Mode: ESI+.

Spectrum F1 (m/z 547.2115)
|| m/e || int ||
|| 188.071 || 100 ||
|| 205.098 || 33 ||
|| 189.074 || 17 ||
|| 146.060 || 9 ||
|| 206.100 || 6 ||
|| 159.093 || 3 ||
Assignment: Tentative formulas, best first: C27H35N2O8S+ (score 0.15, explains 91%). It comes off at 49 s.

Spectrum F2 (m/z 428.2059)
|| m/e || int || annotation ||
|| 184.074 || 100 || C5H15NO4P+ ||
|| 104.107 || 20 || C5H14NO+ ||
|| 428.207 || 19 || precursor ||
|| 124.998 || 6 ||  ||
|| 89.060 || 6 || C4H9O2+ ||
|| 177.112 || 5 || C8H17O4+ ||
|| 133.080 || 5 ||  ||
|| 245.137 || 5 ||  ||
|| 251.149 || 4 || C11H23O6+ (C6H12NO3P lost) ||
Assignment: Likely the lipid LPC 9:1;O2 (C17H34NO9P, [M+H]+). It comes off at 209 s.

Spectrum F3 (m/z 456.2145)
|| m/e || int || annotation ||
|| 315.134 || 100 || C17H19N2O4+ (C7H11NO2 lost) ||
|| 269.130 || 58 || C16H17N2O2+ (C8H13NO4 lost) ||
|| 298.106 || 23 ||  ||
|| 254.118 || 22 || C16H16NO2+ ||
|| 428.218 || 21 || C23H30N3O5+ (CO lost) ||
|| 119.072 || 20 || C8H9N+• ||
|| 383.192 || 18 ||  ||
|| 316.135 || 18 ||  ||
|| 252.104 || 10 || C16H14NO2+ ||
|| 382.217 || 10 ||  ||
|| 429.223 || 9 ||  ||
|| 270.132 || 9 ||  ||
|| 249.108 || 7 || C9H17N2O6+ ||
|| 255.123 || 7 ||  ||
|| 411.194 || 6 || C23H27N2O5+ (CH3NO lost) ||
|| 208.027 || 5 ||  ||
|| 322.176 || 5 || C16H24N3O4+ (C8H6O2 lost) ||
|| 393.184 || 5 ||  ||
|| 384.207 || 5 ||  ||
|| 395.133 || 5 ||  ||
|| 86.095 || 5 ||  ||
|| 105.070 || 5 || C8H9+ ||
|| 299.110 || 4 ||  ||
Assignment: [M+H]+ of C24H29N3O6; a weak lead is Renieramide, CC(C)CC1NC(=O)C(N)Cc2ccc(O)c(c2)Oc2ccc(cc2)CC(C(=O)O)NC1=O or something close to it. It comes off at 198 s.
Possible structures for C24H29N3O6 [M+H]+ (probability): Renieramide, CC(C)CC1NC(=O)C(N)Cc2ccc(O)c(c2)Oc2ccc(cc2)CC(C(=O)O)NC1=O: 0.35; CCC(C)C1NC(=O)C(N)Cc2ccc(O)c(c2)Oc2ccc(cc2)CC(C(=O)O)NC1=O (in silico): 0.07; none of these: 0.58

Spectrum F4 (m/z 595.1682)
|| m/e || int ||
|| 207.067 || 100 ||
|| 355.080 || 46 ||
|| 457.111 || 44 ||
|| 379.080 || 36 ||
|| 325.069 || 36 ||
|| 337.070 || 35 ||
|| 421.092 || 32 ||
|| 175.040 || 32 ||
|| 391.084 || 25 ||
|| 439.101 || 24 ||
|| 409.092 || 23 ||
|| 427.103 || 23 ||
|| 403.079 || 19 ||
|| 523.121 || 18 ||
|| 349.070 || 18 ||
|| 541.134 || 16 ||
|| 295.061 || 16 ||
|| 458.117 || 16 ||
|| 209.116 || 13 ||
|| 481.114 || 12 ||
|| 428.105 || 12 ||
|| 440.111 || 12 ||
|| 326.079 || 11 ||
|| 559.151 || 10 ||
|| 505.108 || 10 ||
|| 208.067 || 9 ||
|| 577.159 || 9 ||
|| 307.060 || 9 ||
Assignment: Composition C27H31O15+; not identified further. This scan alone may not settle the call. It comes off at 202 s.

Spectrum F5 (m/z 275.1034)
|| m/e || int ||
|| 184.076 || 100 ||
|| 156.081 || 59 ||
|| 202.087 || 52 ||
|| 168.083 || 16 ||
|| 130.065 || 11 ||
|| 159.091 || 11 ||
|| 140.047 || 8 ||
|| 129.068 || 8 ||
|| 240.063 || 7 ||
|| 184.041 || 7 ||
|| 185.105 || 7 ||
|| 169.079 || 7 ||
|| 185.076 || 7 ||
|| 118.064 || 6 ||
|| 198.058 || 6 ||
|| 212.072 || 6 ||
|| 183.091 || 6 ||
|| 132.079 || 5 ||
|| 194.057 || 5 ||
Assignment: Tentative formulas, best first: C14H15N2O4+ (score 0.85, explains 59%). Top candidate: [M+H]+ of C14H14N2O4. Under C14H15N2O4+: fragment formulas: 202.087 C12H12NO2+, 184.076 C12H10NO+, 183.091 C12H11N2+, 156.081 C11H10N+, 130.065 C9H8N+. It comes off at 184 s.

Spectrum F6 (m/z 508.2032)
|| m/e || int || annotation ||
|| 166.086 || 100 || C9H12NO2+ ||
|| 120.081 || 90 || C8H10N+ ||
|| 167.090 || 14 ||  ||
|| 121.084 || 9 ||  ||
|| 149.060 || 6 || C9H9O2+ ||
|| 131.049 || 4 || C9H7O+ ||
|| 103.052 || 3 ||  ||
Assignment: Ion formula probably C21H34NO13+. This ion alone may not settle the call. It comes off at 29 s.

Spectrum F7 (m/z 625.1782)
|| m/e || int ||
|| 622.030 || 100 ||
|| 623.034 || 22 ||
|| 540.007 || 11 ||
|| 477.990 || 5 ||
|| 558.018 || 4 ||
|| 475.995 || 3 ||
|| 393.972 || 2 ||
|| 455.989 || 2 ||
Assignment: Composition C28H33O16+; not identified further. Some main peaks are unassigned, so the spectrum may be mixed. It comes off at 207 s.

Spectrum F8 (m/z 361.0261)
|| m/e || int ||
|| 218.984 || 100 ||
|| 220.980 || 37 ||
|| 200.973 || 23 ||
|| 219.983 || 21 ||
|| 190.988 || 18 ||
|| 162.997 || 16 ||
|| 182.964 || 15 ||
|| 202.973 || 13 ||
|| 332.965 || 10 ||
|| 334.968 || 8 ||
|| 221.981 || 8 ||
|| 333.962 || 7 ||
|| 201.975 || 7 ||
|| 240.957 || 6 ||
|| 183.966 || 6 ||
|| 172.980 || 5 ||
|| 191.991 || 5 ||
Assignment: Reads as inorganic or metal-containing ion. It comes off at 13 s.

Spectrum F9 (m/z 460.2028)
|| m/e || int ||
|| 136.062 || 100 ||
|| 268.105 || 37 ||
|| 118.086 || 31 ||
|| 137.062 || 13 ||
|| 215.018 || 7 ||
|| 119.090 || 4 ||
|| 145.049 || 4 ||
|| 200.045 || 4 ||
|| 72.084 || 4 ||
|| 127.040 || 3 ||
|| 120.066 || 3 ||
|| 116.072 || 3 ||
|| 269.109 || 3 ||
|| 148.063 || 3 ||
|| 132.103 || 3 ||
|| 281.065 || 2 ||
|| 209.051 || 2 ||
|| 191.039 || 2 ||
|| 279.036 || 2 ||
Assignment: Low-mass fragments fit 118.086 C5H12NO2+. It comes off at 22 s.

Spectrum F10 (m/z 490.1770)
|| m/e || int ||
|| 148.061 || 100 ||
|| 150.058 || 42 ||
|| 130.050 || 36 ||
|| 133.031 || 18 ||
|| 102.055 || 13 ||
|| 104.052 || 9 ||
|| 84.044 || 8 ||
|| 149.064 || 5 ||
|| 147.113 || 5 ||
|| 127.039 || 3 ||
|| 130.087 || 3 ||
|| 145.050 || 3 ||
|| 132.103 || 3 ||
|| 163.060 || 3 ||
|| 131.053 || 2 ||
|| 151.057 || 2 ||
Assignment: Low-mass fragments fit 130.050 C5H8NO3+, 102.055 C4H8NO2+, 84.044 C4H6NO+. It comes off at 20 s.

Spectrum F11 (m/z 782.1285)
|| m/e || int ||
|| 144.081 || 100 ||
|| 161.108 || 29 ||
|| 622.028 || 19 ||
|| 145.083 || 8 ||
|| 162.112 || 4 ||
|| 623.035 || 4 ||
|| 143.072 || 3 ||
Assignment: Low-mass fragments fit 161.108 C10H13N2+, 144.081 C10H10N+. It comes off at 77 s.

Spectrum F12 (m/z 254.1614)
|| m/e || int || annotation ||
|| 195.113 || 100 || C10H15N2O2+ (CH5N3 lost) ||
|| 167.118 || 22 || C9H15N2O+ (C2H5N3O lost) ||
|| 125.071 || 21 || C6H9N2O+ (C5H11N3O lost) ||
|| 254.162 || 13 || precursor ||
|| 196.117 || 10 ||  ||
|| 98.060 || 7 || C5H8NO+ (C6H12N4O lost) ||
|| 194.131 || 6 ||  ||
|| 153.057 || 5 ||  ||
|| 150.065 || 5 || C7H8N3O+ (C4H12N2O lost) ||
|| 196.069 || 4 ||  ||
|| 149.060 || 3 ||  ||
|| 168.121 || 3 ||  ||
|| 136.061 || 3 ||  ||
|| 210.086 || 2 ||  ||
Assignment: [M+H]+ of C11H19N5O2; a weak lead is Verpacamide A, NC(N)=NCCCC1NC(=O)C2CCCN2C1=O or something close to it. It comes off at 26 s.
Possible structures for C11H19N5O2 [M+H]+ (probability): Verpacamide A, NC(N)=NCCCC1NC(=O)C2CCCN2C1=O: 0.68; none of these: 0.32

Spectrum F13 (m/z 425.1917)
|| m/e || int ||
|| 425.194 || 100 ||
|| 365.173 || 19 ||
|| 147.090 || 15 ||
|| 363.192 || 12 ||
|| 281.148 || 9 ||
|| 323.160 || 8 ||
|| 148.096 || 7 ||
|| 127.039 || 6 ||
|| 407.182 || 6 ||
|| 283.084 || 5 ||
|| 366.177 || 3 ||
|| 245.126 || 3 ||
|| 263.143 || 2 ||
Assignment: Neutral losses: H2O to 407.182. It comes off at 204 s.

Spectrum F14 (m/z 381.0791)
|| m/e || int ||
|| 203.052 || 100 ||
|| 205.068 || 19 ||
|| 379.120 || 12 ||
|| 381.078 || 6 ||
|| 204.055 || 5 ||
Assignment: Tentative formulas, best first: C15H18NaO10+ (score 0.35, explains 79%). It comes off at 15 s.

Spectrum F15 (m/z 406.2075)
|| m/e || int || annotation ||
|| 209.118 || 100 || C12H17O3+ (C6H15NO6 lost) ||
|| 191.107 || 70 || C12H15O2+ ||
|| 149.096 || 55 || C10H13O+ ||
|| 227.129 || 46 || C12H19O4+ (C6H13NO5 lost) ||
|| 131.086 || 42 || C10H11+ ||
|| 167.107 || 40 || C10H15O2+ ||
|| 367.108 || 35 ||  ||
|| 163.112 || 21 || C11H15O+ ||
|| 145.102 || 20 || C11H13+ ||
|| 165.093 || 15 ||  ||
|| 210.121 || 13 ||  ||
|| 121.101 || 12 || C9H13+ ||
|| 192.110 || 12 ||  ||
|| 283.085 || 9 ||  ||
|| 127.041 || 9 ||  ||
|| 85.066 || 9 ||  ||
|| 147.119 || 8 ||  ||
|| 147.082 || 8 ||  ||
|| 228.132 || 7 ||  ||
|| 111.044 || 7 || C6H7O2+ ||
|| 150.101 || 7 ||  ||
|| 119.086 || 7 || C9H11+ ||
|| 223.063 || 7 ||  ||
|| 121.064 || 7 ||  ||
|| 145.047 || 6 ||  ||
|| 107.085 || 6 || C8H11+ ||
|| 132.087 || 6 ||  ||
|| 241.075 || 6 ||  ||
Assignment: Likely 12:4+3O fatty acyl hexoside, O=C(O)CC1CCC(=O)C1CC=CCCOC1OC(CO)C(O)C(O)C1O or a close isomer (C18H28O9, [M+NH4]+). Likely class: Fatty Acyls. It comes off at 191 s.
Possible structures for C18H28O9 [M+NH4]+ (probability): 12:4+3O fatty acyl hexoside, O=C(O)CC1CCC(=O)C1CC=CCCOC1OC(CO)C(O)C(O)C1O: 0.11; CC=CC(CC1C(=O)CCC1CC(=O)O)OC1OC(CO)C(O)C(O)C1O: 0.06; beta-Glucopyranosyl-11-hydroxyjasmonic acid, CC(C=CCC1C(=O)CCC1CC(=O)O)OC1OC(CO)C(O)C(O)C1O: 0.04; O=C(O)CC1CCC(=O)C1CC=CCCOC1C(CO)OC(O)C(O)C1O: 0.03; none of these: 0.76

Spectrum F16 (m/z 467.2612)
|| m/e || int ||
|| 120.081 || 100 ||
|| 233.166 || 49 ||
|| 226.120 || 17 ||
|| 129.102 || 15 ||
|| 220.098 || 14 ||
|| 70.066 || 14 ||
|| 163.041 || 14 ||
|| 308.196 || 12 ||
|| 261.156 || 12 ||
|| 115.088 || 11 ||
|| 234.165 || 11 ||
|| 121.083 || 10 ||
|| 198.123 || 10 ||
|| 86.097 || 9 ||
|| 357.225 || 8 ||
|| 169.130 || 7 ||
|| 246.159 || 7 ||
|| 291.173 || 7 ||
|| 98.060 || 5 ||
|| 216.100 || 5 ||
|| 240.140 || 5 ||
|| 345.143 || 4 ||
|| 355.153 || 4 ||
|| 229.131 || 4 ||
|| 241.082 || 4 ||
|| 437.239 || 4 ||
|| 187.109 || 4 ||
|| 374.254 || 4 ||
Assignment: Low-mass fragments fit 120.081 C8H10N+, 86.097 C5H12N+, 70.066 C4H8N+. It comes off at 202 s.

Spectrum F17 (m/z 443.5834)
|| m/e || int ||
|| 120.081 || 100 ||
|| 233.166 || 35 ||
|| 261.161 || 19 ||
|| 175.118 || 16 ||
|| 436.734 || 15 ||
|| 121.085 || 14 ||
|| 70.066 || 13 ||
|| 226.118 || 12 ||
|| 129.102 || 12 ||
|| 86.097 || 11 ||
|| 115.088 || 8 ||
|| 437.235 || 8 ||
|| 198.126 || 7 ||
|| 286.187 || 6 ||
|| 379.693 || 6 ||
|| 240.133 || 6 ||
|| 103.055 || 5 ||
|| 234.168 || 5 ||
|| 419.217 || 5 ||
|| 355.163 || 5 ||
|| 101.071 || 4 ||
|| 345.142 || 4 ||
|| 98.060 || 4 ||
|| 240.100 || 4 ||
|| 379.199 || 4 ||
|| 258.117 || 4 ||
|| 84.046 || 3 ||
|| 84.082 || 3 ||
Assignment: Low-mass fragments fit 120.081 C8H10N+, 103.055 C8H7+, 86.097 C5H12N+, 70.066 C4H8N+. It comes off at 202 s.

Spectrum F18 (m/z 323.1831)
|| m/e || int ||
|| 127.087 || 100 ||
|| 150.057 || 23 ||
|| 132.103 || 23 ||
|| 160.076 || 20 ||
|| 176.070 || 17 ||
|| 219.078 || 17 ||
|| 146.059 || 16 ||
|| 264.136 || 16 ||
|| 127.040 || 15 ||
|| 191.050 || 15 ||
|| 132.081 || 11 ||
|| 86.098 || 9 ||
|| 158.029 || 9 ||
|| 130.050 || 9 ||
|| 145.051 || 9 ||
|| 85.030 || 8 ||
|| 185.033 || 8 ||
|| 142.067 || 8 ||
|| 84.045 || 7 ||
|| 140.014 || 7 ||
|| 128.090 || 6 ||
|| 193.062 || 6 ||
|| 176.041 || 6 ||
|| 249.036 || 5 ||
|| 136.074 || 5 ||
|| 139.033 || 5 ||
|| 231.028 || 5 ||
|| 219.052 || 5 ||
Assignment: Low-mass fragments fit 132.081 C9H10N+, 130.050 C5H8NO3+, 127.087 C6H11N2O+, 127.040 C6H7O3+, 84.045 C4H6NO+. It comes off at 26 s.

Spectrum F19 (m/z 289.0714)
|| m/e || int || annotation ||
|| 215.071 || 100 || C13H11O3+ (C2H2O3 lost) ||
|| 149.024 || 39 || C8H5O3+ (C7H8O3 lost) ||
|| 243.068 || 24 ||  ||
|| 271.062 || 23 || C15H11O5+ (H2O lost) ||
|| 153.018 || 14 || C7H5O4+ (C8H8O2 lost) ||
|| 216.076 || 10 ||  ||
|| 107.049 || 6 || C7H7O+ (C8H6O5 lost) ||
|| 121.028 || 5 ||  ||
|| 127.044 || 5 ||  ||
|| 147.122 || 5 ||  ||
|| 244.064 || 5 ||  ||
|| 197.050 || 4 ||  ||
|| 169.064 || 4 || C12H9O+ (C3H4O5 lost) ||
|| 130.068 || 4 ||  ||
|| 150.027 || 4 ||  ||
|| 140.986 || 4 ||  ||
Assignment: [M+H]+ of C15H12O6, probably Dihydrokaempferol, O=C1c2c(O)cc(O)cc2OC(c2ccc(O)cc2)C1O. It comes off at 185 s.
Possible structures for C15H12O6 [M+H]+ (probability): Dihydrokaempferol, O=C1c2c(O)cc(O)cc2OC(c2ccc(O)cc2)C1O: 0.72; none of these: 0.28

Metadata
Source given for the study: food metagenome
Instrument: maXis
Preparation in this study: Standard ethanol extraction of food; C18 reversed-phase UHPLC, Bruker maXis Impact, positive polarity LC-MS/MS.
Material: Tofu
Method: C18 RP-UHPLC, maXis Impact, positive LC-MS/MS
Extract: ethanol
Dataset: GFOP - Food - Plate13 complex
MassIVE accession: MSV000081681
